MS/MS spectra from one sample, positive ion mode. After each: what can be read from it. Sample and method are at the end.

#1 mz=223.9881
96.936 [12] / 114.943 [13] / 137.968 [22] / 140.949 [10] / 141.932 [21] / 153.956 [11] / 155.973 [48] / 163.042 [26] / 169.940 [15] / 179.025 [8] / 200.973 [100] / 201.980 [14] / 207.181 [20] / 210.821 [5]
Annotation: Likely inorganic or metal-containing ion. A better scan would help confirm this. Eluted at 12.1 min.

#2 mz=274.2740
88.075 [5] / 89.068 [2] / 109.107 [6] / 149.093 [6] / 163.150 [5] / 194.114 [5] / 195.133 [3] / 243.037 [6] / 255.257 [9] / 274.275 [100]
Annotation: Composition C16H36NO2+; not identified further. Eluted at 11.6 min.

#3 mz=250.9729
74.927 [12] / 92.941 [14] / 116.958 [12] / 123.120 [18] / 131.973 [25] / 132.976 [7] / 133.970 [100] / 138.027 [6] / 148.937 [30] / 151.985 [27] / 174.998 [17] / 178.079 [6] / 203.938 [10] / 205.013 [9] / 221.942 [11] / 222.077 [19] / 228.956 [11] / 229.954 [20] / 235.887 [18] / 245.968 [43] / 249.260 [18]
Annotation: Likely inorganic or metal-containing ion. A better scan would help confirm this. Eluted at 11.4 min.

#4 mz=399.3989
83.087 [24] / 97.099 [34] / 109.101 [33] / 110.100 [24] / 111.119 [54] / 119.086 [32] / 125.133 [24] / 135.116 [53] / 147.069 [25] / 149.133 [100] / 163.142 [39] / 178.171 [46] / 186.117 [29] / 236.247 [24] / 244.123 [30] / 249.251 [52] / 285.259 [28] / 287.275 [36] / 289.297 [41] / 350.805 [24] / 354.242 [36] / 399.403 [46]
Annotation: Composition C29H51+; not identified further. A better scan would help confirm this. Eluted at 12.0 min.

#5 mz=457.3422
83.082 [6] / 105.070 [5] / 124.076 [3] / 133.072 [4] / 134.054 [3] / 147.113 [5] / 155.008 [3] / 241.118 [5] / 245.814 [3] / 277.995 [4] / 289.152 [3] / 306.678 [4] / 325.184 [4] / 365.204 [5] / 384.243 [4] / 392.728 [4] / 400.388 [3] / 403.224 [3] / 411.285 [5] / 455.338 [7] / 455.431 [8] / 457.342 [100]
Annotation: Tentative composition C24H51NaO4P+. This ion alone may not settle the call. Eluted at 12.0 min.

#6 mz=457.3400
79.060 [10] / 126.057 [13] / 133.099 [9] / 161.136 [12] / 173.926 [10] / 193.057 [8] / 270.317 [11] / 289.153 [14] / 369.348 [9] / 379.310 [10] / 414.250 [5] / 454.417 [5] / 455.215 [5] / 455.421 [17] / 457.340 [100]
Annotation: Tentative composition C24H51NaO4P+. This ion alone may not settle the call. Eluted at 12.0 min.

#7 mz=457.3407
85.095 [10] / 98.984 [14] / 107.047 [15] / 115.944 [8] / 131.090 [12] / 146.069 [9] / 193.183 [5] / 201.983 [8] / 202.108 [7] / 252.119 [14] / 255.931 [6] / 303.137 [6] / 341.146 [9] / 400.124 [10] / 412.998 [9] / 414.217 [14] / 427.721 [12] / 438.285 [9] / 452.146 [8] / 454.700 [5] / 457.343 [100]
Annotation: Tentative composition C24H51NaO4P+. This ion alone may not settle the call. Eluted at 11.7 min.

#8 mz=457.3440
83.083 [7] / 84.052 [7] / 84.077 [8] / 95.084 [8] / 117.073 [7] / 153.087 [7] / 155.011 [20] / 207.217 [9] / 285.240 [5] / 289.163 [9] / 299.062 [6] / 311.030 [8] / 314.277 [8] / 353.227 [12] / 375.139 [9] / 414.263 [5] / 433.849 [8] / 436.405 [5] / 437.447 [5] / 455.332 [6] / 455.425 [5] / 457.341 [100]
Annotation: Tentative composition C24H51NaO4P+. This ion alone may not settle the call. Eluted at 11.8 min.

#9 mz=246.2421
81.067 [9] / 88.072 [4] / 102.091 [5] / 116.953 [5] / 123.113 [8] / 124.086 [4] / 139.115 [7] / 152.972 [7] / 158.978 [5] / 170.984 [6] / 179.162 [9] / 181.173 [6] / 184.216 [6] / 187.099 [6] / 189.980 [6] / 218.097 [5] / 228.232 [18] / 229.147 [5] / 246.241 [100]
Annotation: Tentative composition C14H32NO2+. Eluted at 11.5 min.

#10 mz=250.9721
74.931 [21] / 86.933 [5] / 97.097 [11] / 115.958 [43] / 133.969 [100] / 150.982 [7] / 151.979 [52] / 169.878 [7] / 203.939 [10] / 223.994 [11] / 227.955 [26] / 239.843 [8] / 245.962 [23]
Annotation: Likely inorganic or metal-containing ion. Eluted at 11.4 min.

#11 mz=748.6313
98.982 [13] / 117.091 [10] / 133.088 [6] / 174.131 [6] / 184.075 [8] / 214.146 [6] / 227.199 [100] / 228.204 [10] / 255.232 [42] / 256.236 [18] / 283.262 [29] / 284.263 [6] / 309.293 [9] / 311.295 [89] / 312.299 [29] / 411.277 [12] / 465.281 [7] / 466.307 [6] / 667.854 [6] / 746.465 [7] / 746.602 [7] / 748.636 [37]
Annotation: Small ions: 117.091 C6H13O2+. No confident formula. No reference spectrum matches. Eluted at 12.0 min.

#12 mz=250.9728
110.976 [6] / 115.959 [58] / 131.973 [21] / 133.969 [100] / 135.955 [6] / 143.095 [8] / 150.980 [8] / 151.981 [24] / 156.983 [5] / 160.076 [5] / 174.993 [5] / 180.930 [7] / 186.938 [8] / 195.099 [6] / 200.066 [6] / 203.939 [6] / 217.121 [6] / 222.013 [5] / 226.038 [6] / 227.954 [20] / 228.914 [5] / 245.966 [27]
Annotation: Likely inorganic or metal-containing ion. Eluted at 11.4 min.

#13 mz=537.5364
83.089 [4] / 101.071 [4] / 119.088 [3] / 133.092 [3] / 142.027 [4] / 165.065 [3] / 173.127 [3] / 177.111 [3] / 200.921 [4] / 213.166 [3] / 238.077 [3] / 242.273 [4] / 251.051 [3] / 281.307 [4] / 282.279 [100] C18H36NO+ / 283.285 [13] / 299.305 [33] C18H39N2O+ / 300.317 [6] / 363.175 [3] / 419.244 [5] / 430.281 [3] / 537.535 [24] C34H69N2O2+ (precursor)
Annotation: Likely formula C34H68N2O2 ([M+H]+, ion C34H69N2O2+). Eluted at 12.0 min.
Ranked candidates for C34H68N2O2 [M+H]+: 0.38 N-[2-(hexadecanoylamino)ethyl]hexadecanamide, CCCCCCCCCCCCCCCC(=O)NCCNC(=O)CCCCCCCCCCCCCCC; 0.06 2-hexyl-N-[2-(2-hexyldecanoylamino)ethyl]decanamide, CCCCCCCCC(CCCCCC)C(=O)NCCNC(=O)C(CCCCCC)CCCCCCCC; 0.56 none of these

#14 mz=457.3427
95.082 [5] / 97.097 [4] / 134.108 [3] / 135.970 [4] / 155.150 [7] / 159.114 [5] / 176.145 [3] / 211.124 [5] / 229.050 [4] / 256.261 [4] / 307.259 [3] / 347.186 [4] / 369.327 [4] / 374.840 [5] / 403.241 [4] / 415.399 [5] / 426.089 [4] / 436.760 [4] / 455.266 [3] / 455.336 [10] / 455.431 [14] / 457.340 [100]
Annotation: Tentative composition C24H51NaO4P+. This ion alone may not settle the call. Eluted at 12.0 min.

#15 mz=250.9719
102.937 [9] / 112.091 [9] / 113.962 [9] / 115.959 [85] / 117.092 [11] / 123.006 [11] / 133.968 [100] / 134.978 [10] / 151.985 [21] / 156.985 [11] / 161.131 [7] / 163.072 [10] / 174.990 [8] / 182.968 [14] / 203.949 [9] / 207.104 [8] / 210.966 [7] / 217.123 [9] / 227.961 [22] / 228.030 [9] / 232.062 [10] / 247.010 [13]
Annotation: Likely inorganic or metal-containing ion. A better scan would help confirm this. Eluted at 11.3 min.

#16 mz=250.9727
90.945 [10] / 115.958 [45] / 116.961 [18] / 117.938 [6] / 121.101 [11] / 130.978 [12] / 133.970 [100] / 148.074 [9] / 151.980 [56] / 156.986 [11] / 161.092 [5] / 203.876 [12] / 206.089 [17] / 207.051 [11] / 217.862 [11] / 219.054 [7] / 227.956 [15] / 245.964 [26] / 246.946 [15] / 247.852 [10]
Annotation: Likely inorganic or metal-containing ion. Eluted at 11.4 min.

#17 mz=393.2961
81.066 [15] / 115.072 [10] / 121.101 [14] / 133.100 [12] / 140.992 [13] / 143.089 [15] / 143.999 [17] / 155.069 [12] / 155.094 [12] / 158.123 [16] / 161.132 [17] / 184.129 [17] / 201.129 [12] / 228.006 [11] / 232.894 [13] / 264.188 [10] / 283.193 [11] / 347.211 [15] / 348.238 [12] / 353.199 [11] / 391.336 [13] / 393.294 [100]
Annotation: Tentative composition C22H42NaO4+. This ion alone may not settle the call. Eluted at 11.7 min.

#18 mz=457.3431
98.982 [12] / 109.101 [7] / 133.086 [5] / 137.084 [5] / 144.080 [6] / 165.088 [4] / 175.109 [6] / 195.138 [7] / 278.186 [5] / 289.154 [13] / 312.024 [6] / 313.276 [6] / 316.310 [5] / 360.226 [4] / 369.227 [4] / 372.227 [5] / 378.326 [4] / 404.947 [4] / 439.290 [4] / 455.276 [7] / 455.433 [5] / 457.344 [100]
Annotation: Small ions: 144.080 C10H10N+, 109.101 C8H13+. No confident formula. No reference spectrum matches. Eluted at 11.7 min.

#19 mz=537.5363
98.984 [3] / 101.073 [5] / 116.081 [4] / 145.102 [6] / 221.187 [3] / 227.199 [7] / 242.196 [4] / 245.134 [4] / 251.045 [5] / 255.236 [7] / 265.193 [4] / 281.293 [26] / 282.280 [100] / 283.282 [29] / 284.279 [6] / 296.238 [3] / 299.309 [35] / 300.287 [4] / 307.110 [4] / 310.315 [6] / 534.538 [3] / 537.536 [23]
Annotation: Tentative composition C34H69N2O2+. A better scan would help confirm this. Eluted at 12.0 min.

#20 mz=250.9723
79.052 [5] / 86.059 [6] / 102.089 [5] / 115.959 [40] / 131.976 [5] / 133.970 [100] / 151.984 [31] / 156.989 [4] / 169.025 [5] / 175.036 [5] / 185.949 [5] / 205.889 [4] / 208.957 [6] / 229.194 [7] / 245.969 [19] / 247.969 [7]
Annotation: Likely inorganic or metal-containing ion. Eluted at 11.4 min.

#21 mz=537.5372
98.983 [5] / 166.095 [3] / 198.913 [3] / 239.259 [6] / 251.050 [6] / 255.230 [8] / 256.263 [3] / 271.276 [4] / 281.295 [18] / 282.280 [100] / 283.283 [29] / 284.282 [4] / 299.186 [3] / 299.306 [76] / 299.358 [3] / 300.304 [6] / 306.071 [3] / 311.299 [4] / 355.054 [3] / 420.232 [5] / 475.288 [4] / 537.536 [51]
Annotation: Tentative composition C34H69N2O2+. A better scan would help confirm this. Eluted at 12.0 min.

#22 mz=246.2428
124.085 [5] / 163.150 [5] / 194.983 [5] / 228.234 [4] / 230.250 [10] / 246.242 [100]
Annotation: Composition C14H32NO2+; not identified further. Eluted at 11.5 min.

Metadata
Organism or sample type: Homo sapiens
Mass spectrometer: maXis
This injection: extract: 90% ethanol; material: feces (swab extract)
Study: AMG 500 09202016
